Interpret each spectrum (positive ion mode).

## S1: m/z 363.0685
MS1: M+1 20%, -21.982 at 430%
LARGE (over 30%): 229.047 [C11H10NaO4+]	157.011 [C4H6NaO5+]	207.065 [C11H11O4+ from *C(=O)C=Cc1cc(OC)c(O)c(OC)c1]	175.039 [C10H7O3+]	363.069 [C15H16NaO9+ precursor]. MEDIUM (10 to 30%): 147.044 [C9H7O2+ coumaroyl acylium]. SMALL (up to 10%): 119.049 [C8H7O+]	247.058 [C11H12NaO5+]	299.147.
Interpretation: Likely Sinapoyl malate, COc1cc(C=CC(=O)OC(CC(=O)O)C(=O)O)cc(OC)c1O (C15H16O9, [M+Na]+). Class: Cinnamic acids and derivatives. Estimated probability 0.83. Eluted at 5.5 min. CE 30.
Candidates for C15H16O9 [M+Na]+, with the chance of each: Sinapoyl malate, COc1cc(C=CC(=O)OC(CC(=O)O)C(=O)O)cc(OC)c1O: 0.83; none of these: 0.17

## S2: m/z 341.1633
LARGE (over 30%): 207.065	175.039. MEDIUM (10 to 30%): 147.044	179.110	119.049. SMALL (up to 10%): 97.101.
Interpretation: Small ions: 97.101 C7H13+. Ranked ion formulas (unconfirmed): C16H26N2O4P+ (81% of fragment height). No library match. The spectrum may be mixed. Eluted at 5.5 min. CE 30.

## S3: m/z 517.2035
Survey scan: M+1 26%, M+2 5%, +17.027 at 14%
LARGE (over 30%): 130.065 [C9H8N+]. MEDIUM (10 to 30%): 307.105 [C15H17NO6+•]	338.124 [C16H20NO7+]	160.076 [C10H10NO+]. SMALL (up to 10%): 85.029 [C4H5O2+]	146.060 [C9H8NO+]	306.098 [C15H16NO6+]	469.158	174.055 [C10H8NO2+].
Interpretation: [M+NH4]+ of C22H29NO12; a weak lead is O=C(O)Cc1cn(C2OC(CO)C(O)C(O)C2OC2OC(CO)C(O)C(O)C2O)c2ccccc12 or something close to it. Estimated probability 0.68. Eluted at 5.7 min. CE 30.

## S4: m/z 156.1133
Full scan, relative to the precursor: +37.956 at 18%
LARGE (over 30%): 111.092 [C6H11N2+]. MEDIUM (10 to 30%): 156.113 [C7H14N3O+ precursor]	84.081 [C5H10N+]. SMALL (up to 10%): 112.076 [C6H10NO+].
Interpretation: C7H14N3O+; most likely C7H13N3O as [M+H]+. No structure assigned. Class: Carboxylic acids and derivatives. Estimated probability 0.71. Eluted at 5.6 min. CE 30.

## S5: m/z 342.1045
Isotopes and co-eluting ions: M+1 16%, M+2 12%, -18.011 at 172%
LARGE (over 30%): 132.048 [C5H10NOS+]	180.051 [C6H14NOS2+]. MEDIUM (10 to 30%): 87.026 [C4H7S+]	85.029 [C4H5O2+]	114.037 [C5H8NS+]	82.065 [C5H8N+]	162.041 [C6H12NS2+]. SMALL (up to 10%): 80.050 [C5H6N+]	145.050 [C6H9O4+]	97.029 [C5H5O2+].
Interpretation: Tentatively 4-(methylthio)butyldesulfoglucosinolate, CSCCCCC(=NO)SC1OC(CO)C(O)C(O)C1O (C12H23NO6S2, [M+H]+). Estimated probability 0.67. Eluted at 5.7 min. CE 30.
Candidates for C12H23NO6S2 [M+H]+, with the chance of each: 4-(methylthio)butyldesulfoglucosinolate, CSCCCCC(=NO)SC1OC(CO)C(O)C(O)C1O: 0.67; none of these: 0.33

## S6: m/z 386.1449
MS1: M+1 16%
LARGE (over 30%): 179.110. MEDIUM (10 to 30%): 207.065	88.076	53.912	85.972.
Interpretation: Composition C17H24NO9+; not identified further. This scan alone may not settle the call. Some main peaks are unassigned, so the spectrum may be mixed. Eluted at 5.5 min. CE 30.

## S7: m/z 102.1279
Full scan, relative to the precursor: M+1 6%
LARGE (over 30%): 102.128 [C6H16N+ precursor]. MEDIUM (10 to 30%): 74.097 [C4H12N+]. SMALL (up to 10%): 58.065 [C3H8N+]	72.081 [C4H10N+]	56.050	60.045	85.028	74.024	74.060	84.044.
Interpretation: Tentatively Triethylamine, CCN(CC)CC (C6H15N, [M+H]+). Class: Organonitrogen compounds. Estimated probability 0.52. Eluted at 5.4 min. CE 30.
Candidates for C6H15N [M+H]+, with the chance of each: Triethylamine, CCN(CC)CC: 0.52; none of these: 0.48

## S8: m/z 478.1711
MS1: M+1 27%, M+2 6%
LARGE (over 30%): 121.065 [C8H9O+]	138.091 [C8H12NO+].
Interpretation: Ion formula probably C23H28NO10+. Estimated probability 0.58. Eluted at 5.5 min. CE 30.

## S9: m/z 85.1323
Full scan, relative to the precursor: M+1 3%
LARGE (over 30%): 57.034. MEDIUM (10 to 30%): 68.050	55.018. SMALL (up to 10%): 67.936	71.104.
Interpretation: No formula scored well. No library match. Eluted at 5.5 min. CE 30.

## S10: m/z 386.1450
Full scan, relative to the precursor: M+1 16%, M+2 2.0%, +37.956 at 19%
LARGE (over 30%): 102.037	207.065 [C11H11O4+]. MEDIUM (10 to 30%): 224.141 [C13H20O3+•]	209.117 [C12H17O3+]	175.039 [C10H7O3+]	132.011	224.165 [C13H22NO2+]	207.046. SMALL (up to 10%): 261.300	85.029 [C4H5O2+].
Interpretation: Ion formula probably C17H24NO9+. This scan alone may not settle the call. Estimated probability 0.88. Eluted at 5.4 min. CE 30.

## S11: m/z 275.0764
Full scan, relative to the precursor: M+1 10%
LARGE (over 30%): 113.023 [C5H5O3+]. SMALL (up to 10%): 85.029 [C4H5O2+]	88.076.
Interpretation: [M+H]+ of C11H14O8; a weak lead is Erigeroside, O=c1ccocc1OC1OC(CO)C(O)C(O)C1O or something close to it. Estimated probability 0.54. Eluted at 5.5 min. CE 30.
Candidates for C11H14O8 [M+H]+, with the chance of each: Erigeroside, O=c1ccocc1OC1OC(CO)C(O)C(O)C1O: 0.54; none of these: 0.46

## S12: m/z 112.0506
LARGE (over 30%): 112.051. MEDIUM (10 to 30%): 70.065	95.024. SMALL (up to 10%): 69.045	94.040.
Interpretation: Likely Cytosine, N=c1ccnc(O)[nH]1 (C4H5N3O, [M+H]+). The spectrum may be mixed. Eluted at 5.6 min. CE 30.

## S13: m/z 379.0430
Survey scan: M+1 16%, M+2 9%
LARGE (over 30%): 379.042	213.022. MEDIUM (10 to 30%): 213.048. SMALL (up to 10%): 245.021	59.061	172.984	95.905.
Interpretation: Composition C15H16KO9+; not identified further. Another ion of the same compound would help confirm this. Eluted at 5.5 min. CE 30.

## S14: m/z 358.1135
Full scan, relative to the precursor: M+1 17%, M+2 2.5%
LARGE (over 30%): 207.065 [C11H11O4+]	175.039 [C10H7O3+]. SMALL (up to 10%): 147.044 [C9H7O2+]	119.049 [C8H7O+].
Interpretation: Tentatively Sinapoyl malate, COc1cc(C=CC(=O)OC(CC(=O)O)C(=O)O)cc(OC)c1O (C15H16O9, [M+NH4]+). Estimated probability 0.55. Eluted at 5.5 min. CE 30.
Candidates for C15H16O9 [M+NH4]+, with the chance of each: Sinapoyl malate, COc1cc(C=CC(=O)OC(CC(=O)O)C(=O)O)cc(OC)c1O: 0.55; none of these: 0.45

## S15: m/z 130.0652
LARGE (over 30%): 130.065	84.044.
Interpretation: Composition C9H8N+; not identified further. This scan alone may not settle the call. The spectrum may be mixed. Eluted at 5.3 min. CE 30.

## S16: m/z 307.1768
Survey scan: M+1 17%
LARGE (over 30%): 307.177 [C15H23N4O3+ precursor]	177.055 [C10H9O3+]	164.082 [C8H10N3O+]. MEDIUM (10 to 30%): 144.048	122.071 [C6H8N3+]	114.103 [C5H12N3+]	290.150 [C15H20N3O3+]. SMALL (up to 10%): 131.129 [C5H15N4+]	145.029 [C9H5O2+]	248.128 [C14H18NO3+].
Interpretation: Tentatively Feruloyl agmatine, COc1cc(C=CC(=O)NCCCCNC(=N)N)ccc1O (C15H22N4O3, [M+H]+). Estimated probability 0.57. Eluted at 5.5 min. CE 30.
Candidates for C15H22N4O3 [M+H]+, with the chance of each: Feruloyl agmatine, COc1cc(C=CC(=O)NCCCCNC(=N)N)ccc1O: 0.57; COc1cc(C=CC(=O)NC(N)=NCCCCN)ccc1O: 0.03; none of these: 0.40

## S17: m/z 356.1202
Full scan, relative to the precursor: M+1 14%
LARGE (over 30%): 96.081 [C6H10N+]	194.067 [C7H16NOS2+ from *SC(CCCCCSC)=NO]. MEDIUM (10 to 30%): 69.070 [C5H9+]	85.029 [C4H5O2+]	146.064 [C6H12NOS+]	176.056 [C7H14NS2+]. SMALL (up to 10%): 79.054 [C6H7+]	80.983	113.042 [C6H9S+]	145.050 [C6H9O4+].
Interpretation: Likely 5-Methylthiopentyldesulfoglucosinolate, CSCCCCCC(=NO)SC1OC(CO)C(O)C(O)C1O (C13H25NO6S2, [M+H]+). Class: Organooxygen compounds. Estimated probability 0.70. Eluted at 5.5 min. CE 30.
Candidates for C13H25NO6S2 [M+H]+, with the chance of each: 5-Methylthiopentyldesulfoglucosinolate, CSCCCCCC(=NO)SC1OC(CO)C(O)C(O)C1O: 0.70; C[S+]([O-])CCCCCC(=N)SC1OC(CO)C(O)C(O)C1O: 0.04; none of these: 0.26

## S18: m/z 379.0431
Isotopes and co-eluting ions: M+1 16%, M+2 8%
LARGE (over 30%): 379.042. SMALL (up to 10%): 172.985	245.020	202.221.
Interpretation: Composition C15H16KO9+; not identified further. Another ion of the same compound would help confirm this. Eluted at 5.4 min. CE 30.

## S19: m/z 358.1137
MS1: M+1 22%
LARGE (over 30%): 207.065 [C11H11O4+]	175.039 [C10H7O3+]. SMALL (up to 10%): 147.044 [C9H7O2+].
Interpretation: Tentatively Sinapoyl malate, COc1cc(C=CC(=O)OC(CC(=O)O)C(=O)O)cc(OC)c1O (C15H16O9, [M+NH4]+). Estimated probability 0.55. Eluted at 5.6 min. CE 30.
Candidates for C15H16O9 [M+NH4]+, with the chance of each: Sinapoyl malate, COc1cc(C=CC(=O)OC(CC(=O)O)C(=O)O)cc(OC)c1O: 0.55; none of these: 0.45

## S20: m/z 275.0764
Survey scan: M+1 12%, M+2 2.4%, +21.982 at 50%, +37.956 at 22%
LARGE (over 30%): 113.023 [C5H5O3+]. SMALL (up to 10%): 85.029 [C4H5O2+].
Interpretation: [M+H]+ of C11H14O8; a weak lead is Erigeroside, O=c1ccocc1OC1OC(CO)C(O)C(O)C1O or something close to it. Class: Organooxygen compounds. Estimated probability 0.54. Eluted at 5.6 min. CE 30.
Candidates for C11H14O8 [M+H]+, with the chance of each: Erigeroside, O=c1ccocc1OC1OC(CO)C(O)C(O)C1O: 0.54; none of these: 0.46

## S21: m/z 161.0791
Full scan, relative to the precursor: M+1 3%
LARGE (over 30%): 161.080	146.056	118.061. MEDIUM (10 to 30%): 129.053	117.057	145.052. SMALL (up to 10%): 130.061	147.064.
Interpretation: Composition C10H10NO+; not identified further. What was isolated is the M+1 isotope of that ion. Eluted at 5.2 min. CE 30.

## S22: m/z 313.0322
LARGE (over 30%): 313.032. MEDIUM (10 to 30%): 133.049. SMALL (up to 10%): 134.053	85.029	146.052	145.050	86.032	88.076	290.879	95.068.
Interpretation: Composition C11H14KO8+; not identified further. Another ion of the same compound would help confirm this. Eluted at 5.6 min. CE 30.

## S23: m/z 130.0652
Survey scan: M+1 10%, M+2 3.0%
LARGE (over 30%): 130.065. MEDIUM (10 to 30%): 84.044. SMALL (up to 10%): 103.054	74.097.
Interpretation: Composition C9H8N+; not identified further. This scan alone may not settle the call. Eluted at 5.2 min. CE 30.

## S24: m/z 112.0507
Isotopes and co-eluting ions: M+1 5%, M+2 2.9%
LARGE (over 30%): 112.051 [C4H6N3O+ precursor]. MEDIUM (10 to 30%): 95.024 [C4H3N2O+]. SMALL (up to 10%): 69.045 [C3H5N2+]	70.065	94.040 [C4H4N3+].
Interpretation: Likely Cytosine, N=c1ccnc(O)[nH]1 (C4H5N3O, [M+H]+). Estimated probability 0.89. Eluted at 5.7 min. CE 30.
Candidates for C4H5N3O [M+H]+, with the chance of each: Cytosine, N=c1ccnc(O)[nH]1: 0.89; none of these: 0.11

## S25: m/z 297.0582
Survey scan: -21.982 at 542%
LARGE (over 30%): 297.058 [C11H14NaO8+ precursor]. MEDIUM (10 to 30%): 135.005 [C5H4NaO3+]	185.042 [C6H10NaO5+]. SMALL (up to 10%): 214.972.
Interpretation: C11H14NaO8+; most likely C11H14O8 as [M+Na]+. No structure assigned. Estimated probability 0.81. Eluted at 5.6 min. CE 30.
Candidates for C11H14O8 [M+Na]+, with the chance of each: Erigeroside, O=c1ccocc1OC1OC(CO)C(O)C(O)C1O: 0.41; none of these: 0.59

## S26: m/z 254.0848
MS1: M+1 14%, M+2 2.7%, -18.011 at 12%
LARGE (over 30%): 132.048 [C5H10NOS+]. SMALL (up to 10%): 71.990 [C2H2NS+]	105.034 [C7H5O+].
Interpretation: C12H16NO3S+; most likely C12H15NO3S as [M+H]+. No structure assigned. Estimated probability 0.87. Eluted at 5.4 min. CE 30.

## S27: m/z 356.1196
LARGE (over 30%): 96.081 [C6H10N+]	194.067 [C7H16NOS2+ from *SC(CCCCCSC)=NO]. MEDIUM (10 to 30%): 69.070 [C5H9+]	146.064 [C6H12NOS+]	85.029 [C4H5O2+]	176.056 [C7H14NS2+]	80.983. SMALL (up to 10%): 79.054 [C6H7+]	214.863	88.076 [C4H10NO+].
Interpretation: Likely 5-Methylthiopentyldesulfoglucosinolate, CSCCCCCC(=NO)SC1OC(CO)C(O)C(O)C1O (C13H25NO6S2, [M+H]+). Class: Organooxygen compounds. Estimated probability 0.70. Eluted at 5.6 min. CE 30.
Candidates for C13H25NO6S2 [M+H]+, with the chance of each: 5-Methylthiopentyldesulfoglucosinolate, CSCCCCCC(=NO)SC1OC(CO)C(O)C(O)C1O: 0.70; C[S+]([O-])CCCCCC(=N)SC1OC(CO)C(O)C(O)C1O: 0.04; none of these: 0.26

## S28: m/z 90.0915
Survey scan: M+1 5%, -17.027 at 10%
LARGE (over 30%): 72.081 [C4H10N+]	90.091 [C4H12NO+ precursor]. SMALL (up to 10%): 70.065.
Interpretation: Likely Dimethylethanolamine, CN(C)CCO (C4H11NO, [M+H]+). Estimated probability 0.77. Eluted at 5.4 min. CE 30.
Candidates for C4H11NO [M+H]+, with the chance of each: Dimethylethanolamine, CN(C)CCO: 0.77; none of these: 0.23

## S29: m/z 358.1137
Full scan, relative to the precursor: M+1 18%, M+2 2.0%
LARGE (over 30%): 207.065 [C11H11O4+]	175.039 [C10H7O3+]. SMALL (up to 10%): 147.044 [C9H7O2+]	119.049 [C8H7O+].
Interpretation: Tentatively Sinapoyl malate, COc1cc(C=CC(=O)OC(CC(=O)O)C(=O)O)cc(OC)c1O (C15H16O9, [M+NH4]+). Estimated probability 0.55. Eluted at 5.7 min. CE 30.
Candidates for C15H16O9 [M+NH4]+, with the chance of each: Sinapoyl malate, COc1cc(C=CC(=O)OC(CC(=O)O)C(=O)O)cc(OC)c1O: 0.55; none of these: 0.45

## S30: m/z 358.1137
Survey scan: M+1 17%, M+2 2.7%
LARGE (over 30%): 207.065 [C11H11O4+]	175.039 [C10H7O3+]. SMALL (up to 10%): 147.044 [C9H7O2+].
Interpretation: Tentatively Sinapoyl malate, COc1cc(C=CC(=O)OC(CC(=O)O)C(=O)O)cc(OC)c1O (C15H16O9, [M+NH4]+). Estimated probability 0.55. Eluted at 5.7 min. CE 30.
Candidates for C15H16O9 [M+NH4]+, with the chance of each: Sinapoyl malate, COc1cc(C=CC(=O)OC(CC(=O)O)C(=O)O)cc(OC)c1O: 0.55; none of these: 0.45

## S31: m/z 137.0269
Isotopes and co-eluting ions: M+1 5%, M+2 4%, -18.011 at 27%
LARGE (over 30%): 55.018 [C3H3O+]	73.029 [C3H5O2+]	119.017 [C4H7O2S+]	65.006 [CH5OS+]. MEDIUM (10 to 30%): 122.072. SMALL (up to 10%): 109.101.
Interpretation: Likely 3-methylsulfinylpropanoic acid, C[S+]([O-])CCC(=O)O (C4H8O3S, [M+H]+). Estimated probability 0.71. Eluted at 5.7 min. CE 30.
Candidates for C4H8O3S [M+H]+, with the chance of each: 3-methylsulfinylpropanoic acid, C[S+]([O-])CCC(=O)O: 0.71; none of these: 0.29

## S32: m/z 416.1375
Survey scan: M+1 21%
LARGE (over 30%): 132.048 [C5H10NOS+]. SMALL (up to 10%): 254.085 [C12H16NO3S+]	105.034 [C7H5O+]	71.990 [C2H2NS+]	85.028 [C4H5O2+].
Interpretation: C18H26NO8S+; most likely C18H25NO8S as [M+H]+. No structure assigned. Estimated probability 0.89. Eluted at 5.2 min. CE 30.

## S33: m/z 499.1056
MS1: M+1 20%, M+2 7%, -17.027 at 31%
LARGE (over 30%): 118.032 [C4H8NOS+]	240.069 [C11H14NO3S+]. SMALL (up to 10%): 85.028 [C4H5O2+].
Interpretation: Tentatively Glucomalcomiin, O=C(OCCCC(=NOS(=O)(=O)O)SC1OC(CO)C(O)C(O)C1O)c1ccccc1 (C17H23NO11S2, [M+NH4]+). Estimated probability 0.64. Eluted at 5.4 min. CE 30.
Candidates for C17H23NO11S2 [M+NH4]+, with the chance of each: Glucomalcomiin, O=C(OCCCC(=NOS(=O)(=O)O)SC1OC(CO)C(O)C(O)C1O)c1ccccc1: 0.64; O=C(OCCCC(SC1OC(CO)C(O)C(O)C1O)=[N+]([O-])S(=O)(=O)O)c1ccccc1: 0.05; 2-Benzoyloxy-1-methylethyl glucosinolate, CC(COC(=O)c1ccccc1)C(=NOS(=O)(=O)O)SC1OC(CO)C(O)C(O)C1O: 0.04; O=C(OCCCC(=NOS(=O)(=O)O)SC1OC(O)C(O)C(O)C1CO)c1ccccc1: 0.04; none of these: 0.23

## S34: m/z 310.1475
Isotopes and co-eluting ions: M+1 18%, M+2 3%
LARGE (over 30%): 310.147 [C16H24NO3S+ precursor]	146.027 [C5H8NO2S+]. SMALL (up to 10%): 189.095 [C9H17O2S+]	100.022 [C4H6NS+]	105.001 [C3H5O2S+].
Interpretation: C16H24NO3S+; most likely C16H23NO3S as [M+H]+. No structure assigned. This scan alone may not settle the call. Estimated probability 0.92. Eluted at 5.4 min. CE 30.
Candidates for C16H23NO3S [M+H]+, with the chance of each: CCC(C)(C)c1ccc(OCC2NC(C(=O)O)CS2)cc1: 0.15; Cc1ccc(C(C)(C)C)c(OCC2NC(C(=O)O)CS2)c1: 0.04; none of these: 0.81

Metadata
Source: Arabidopsis thaliana
Instrument: Thermo Q Exactive HF hybrid Orbitrap
Material: plant tissue
Method: HILIC amide, positive mode
Data set: Arabidopsis Nit1 knockout metabolomics
